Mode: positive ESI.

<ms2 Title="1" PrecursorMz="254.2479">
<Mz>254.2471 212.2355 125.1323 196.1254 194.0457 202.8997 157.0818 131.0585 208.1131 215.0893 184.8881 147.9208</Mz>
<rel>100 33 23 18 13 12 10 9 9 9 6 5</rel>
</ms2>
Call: Best ion formula, uncertain: C16H32NO+. RT 818 s.

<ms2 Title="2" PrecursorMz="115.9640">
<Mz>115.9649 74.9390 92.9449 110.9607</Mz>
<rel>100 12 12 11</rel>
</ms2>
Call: Reads as inorganic or metal-containing ion. RT 793 s.

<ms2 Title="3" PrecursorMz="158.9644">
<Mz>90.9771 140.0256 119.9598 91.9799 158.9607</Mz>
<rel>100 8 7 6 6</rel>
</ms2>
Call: Likely salt cluster ion: C2H2O4Na3+. A better scan would help confirm this. RT 808 s.

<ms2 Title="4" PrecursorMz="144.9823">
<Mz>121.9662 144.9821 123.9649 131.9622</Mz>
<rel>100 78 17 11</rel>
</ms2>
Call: Reads as inorganic or metal-containing ion. RT 798 s.

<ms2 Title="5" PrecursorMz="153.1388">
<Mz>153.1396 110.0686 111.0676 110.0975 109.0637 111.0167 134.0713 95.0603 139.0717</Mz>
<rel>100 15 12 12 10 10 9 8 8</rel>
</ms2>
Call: The ion is C9H17N2+. A better scan would help confirm this. RT 830 s.

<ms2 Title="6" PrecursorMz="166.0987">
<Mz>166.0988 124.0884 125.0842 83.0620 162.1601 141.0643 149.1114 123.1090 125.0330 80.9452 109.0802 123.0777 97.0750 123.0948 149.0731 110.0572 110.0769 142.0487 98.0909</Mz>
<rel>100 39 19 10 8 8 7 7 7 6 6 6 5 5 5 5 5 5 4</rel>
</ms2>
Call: Best ion formula, uncertain: C8H12N3O+. A better scan would help confirm this. RT 807 s.

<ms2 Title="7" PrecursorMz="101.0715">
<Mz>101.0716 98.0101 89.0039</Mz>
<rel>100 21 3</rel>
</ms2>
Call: Best ion formula, uncertain: C4H9N2O+. A better scan would help confirm this. RT 782 s.

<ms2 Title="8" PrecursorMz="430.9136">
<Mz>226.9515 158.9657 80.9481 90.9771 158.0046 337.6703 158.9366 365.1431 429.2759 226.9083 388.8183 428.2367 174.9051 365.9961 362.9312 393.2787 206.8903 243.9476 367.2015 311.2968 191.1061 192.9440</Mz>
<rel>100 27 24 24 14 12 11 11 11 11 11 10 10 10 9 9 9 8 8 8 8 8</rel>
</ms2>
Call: Reads as inorganic or metal-containing ion. A better scan would help confirm this. RT 843 s.

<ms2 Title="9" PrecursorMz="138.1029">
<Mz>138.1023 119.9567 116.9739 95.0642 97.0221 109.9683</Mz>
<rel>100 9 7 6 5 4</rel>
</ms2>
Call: Likely formula C7H11N3 ([M+H]+, ion C7H12N3+). RT 798 s.

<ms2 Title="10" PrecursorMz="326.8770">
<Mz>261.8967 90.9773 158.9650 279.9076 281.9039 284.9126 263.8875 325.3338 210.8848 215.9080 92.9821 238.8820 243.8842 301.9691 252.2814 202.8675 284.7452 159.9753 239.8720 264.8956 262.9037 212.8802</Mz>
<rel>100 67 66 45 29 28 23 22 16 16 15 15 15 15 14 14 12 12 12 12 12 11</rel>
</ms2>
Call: Reads as inorganic or metal-containing ion. A better scan would help confirm this. RT 804 s.

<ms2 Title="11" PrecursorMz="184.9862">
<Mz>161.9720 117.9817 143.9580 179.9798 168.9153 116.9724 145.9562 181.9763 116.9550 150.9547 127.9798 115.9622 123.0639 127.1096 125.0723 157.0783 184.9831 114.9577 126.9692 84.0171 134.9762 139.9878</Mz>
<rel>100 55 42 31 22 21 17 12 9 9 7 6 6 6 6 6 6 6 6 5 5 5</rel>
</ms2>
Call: Reads as inorganic or metal-containing ion. RT 812 s.

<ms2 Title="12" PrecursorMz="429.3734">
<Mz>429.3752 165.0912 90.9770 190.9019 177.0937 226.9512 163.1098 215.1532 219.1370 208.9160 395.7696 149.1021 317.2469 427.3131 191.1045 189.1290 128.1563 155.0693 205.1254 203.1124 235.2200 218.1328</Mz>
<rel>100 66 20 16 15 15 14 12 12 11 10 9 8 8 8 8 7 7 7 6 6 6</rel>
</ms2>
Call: The ion is C29H49O2+. RT 804 s.

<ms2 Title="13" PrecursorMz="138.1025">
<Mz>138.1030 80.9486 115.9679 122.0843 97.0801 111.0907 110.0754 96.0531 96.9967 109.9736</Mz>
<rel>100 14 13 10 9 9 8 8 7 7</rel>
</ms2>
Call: Likely formula C7H11N3 ([M+H]+, ion C7H12N3+). RT 841 s.

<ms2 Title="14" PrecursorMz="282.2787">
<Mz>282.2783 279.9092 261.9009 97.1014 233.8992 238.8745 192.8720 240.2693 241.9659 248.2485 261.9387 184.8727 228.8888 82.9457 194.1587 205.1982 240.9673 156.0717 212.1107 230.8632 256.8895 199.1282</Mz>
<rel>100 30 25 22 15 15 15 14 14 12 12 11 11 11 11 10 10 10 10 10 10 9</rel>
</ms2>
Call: Best ion formula, uncertain: C18H36NO+. Much of the strong signal is not assigned to this ion. RT 813 s.

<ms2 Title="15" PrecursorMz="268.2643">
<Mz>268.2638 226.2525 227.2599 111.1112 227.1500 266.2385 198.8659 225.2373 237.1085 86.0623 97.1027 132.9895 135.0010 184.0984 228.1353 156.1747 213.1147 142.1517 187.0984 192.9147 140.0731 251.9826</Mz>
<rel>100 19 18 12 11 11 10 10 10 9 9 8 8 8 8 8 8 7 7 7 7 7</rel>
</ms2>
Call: Best ion formula, uncertain: C17H34NO+. RT 828 s.

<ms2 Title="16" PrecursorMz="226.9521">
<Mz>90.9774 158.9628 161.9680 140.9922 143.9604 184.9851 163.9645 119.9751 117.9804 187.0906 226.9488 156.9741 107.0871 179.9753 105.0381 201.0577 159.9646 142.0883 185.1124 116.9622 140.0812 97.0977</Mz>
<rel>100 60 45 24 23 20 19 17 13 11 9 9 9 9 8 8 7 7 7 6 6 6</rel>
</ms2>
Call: Reads as inorganic or metal-containing ion. A better scan would help confirm this. RT 816 s.

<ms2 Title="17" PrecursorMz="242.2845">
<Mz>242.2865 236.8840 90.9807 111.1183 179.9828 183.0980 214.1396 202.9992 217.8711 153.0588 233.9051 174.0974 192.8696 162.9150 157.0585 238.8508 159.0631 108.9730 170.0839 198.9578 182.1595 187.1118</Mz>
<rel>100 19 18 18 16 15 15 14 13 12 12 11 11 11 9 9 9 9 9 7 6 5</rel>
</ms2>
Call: The ion is C16H36N+. RT 782 s.

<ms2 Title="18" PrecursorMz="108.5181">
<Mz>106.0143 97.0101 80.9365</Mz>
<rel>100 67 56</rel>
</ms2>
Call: Reads as inorganic or metal-containing ion. A better scan would help confirm this. RT 843 s.

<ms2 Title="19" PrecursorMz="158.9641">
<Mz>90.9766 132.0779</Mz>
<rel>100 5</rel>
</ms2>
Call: Likely salt cluster ion: C2H2O4Na3+. A better scan would help confirm this. RT 829 s.

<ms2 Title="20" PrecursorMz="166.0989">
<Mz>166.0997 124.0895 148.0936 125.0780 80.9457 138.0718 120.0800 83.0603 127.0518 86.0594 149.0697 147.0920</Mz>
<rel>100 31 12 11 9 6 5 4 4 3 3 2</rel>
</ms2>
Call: Losses from the precursor: C2H2O to 124.0895. By mass alone: 83.0603 C4H7N2+. RT 842 s.

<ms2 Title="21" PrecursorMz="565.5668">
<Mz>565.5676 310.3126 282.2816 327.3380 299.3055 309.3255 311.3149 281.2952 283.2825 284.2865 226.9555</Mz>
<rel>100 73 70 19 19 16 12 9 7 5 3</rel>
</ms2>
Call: Likely N-[2-(hexadecanoylamino)ethyl]octadecanamide, CCCCCCCCCCCCCCCCCC(=O)NCCNC(=O)CCCCCCCCCCCCCCC or a close isomer (C36H72N2O2, [M+H]+). RT 788 s.
Peak formulas, by exact mass: 565.5676 C36H73N2O2+ (precursor) | 327.3380 C20H43N2O+ | 310.3126 C20H40NO+ | 309.3255 C20H41N2+ | 299.3055 C18H39N2O+ | 282.2816 C18H36NO+ | 281.2952 C18H37N2+
Ranked candidates for C36H72N2O2 [M+H]+: N-[2-(hexadecanoylamino)ethyl]octadecanamide, CCCCCCCCCCCCCCCCCC(=O)NCCNC(=O)CCCCCCCCCCCCCCC: 0.72 | something else: 0.28

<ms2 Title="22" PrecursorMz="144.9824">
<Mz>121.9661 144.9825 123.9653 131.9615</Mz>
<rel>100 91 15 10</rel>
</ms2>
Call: Reads as inorganic or metal-containing ion. RT 835 s.

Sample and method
Organism or sample type: Citrus sinensis
Acquired on: maXis 4G
Preparation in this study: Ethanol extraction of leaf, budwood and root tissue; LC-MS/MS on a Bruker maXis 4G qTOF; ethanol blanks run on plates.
Disease rating: 1
Health: Non-Survivor
Extract: ethanol
Strain: Ruby Red scion
Genotype: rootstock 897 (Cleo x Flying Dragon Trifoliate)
Material: Leaf
Setting: orchard grove
Title: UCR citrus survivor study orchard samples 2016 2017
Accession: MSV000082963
